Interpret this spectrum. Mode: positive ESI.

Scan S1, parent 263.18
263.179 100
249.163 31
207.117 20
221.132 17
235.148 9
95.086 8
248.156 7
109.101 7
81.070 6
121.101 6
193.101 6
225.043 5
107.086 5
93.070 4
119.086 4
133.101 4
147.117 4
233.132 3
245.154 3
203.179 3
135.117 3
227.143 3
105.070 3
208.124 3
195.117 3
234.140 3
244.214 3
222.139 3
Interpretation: Fragments with one fitting formula: 133.101 C10H13+, 119.086 C9H11+, 107.086 C8H11+, 105.070 C8H9+, 93.070 C7H9+. It comes off at 51.1 min.

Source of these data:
Organism or sample type: Aspergillus wentii
Instrument: Q Exactive
Dataset: FAC-MS A terreus
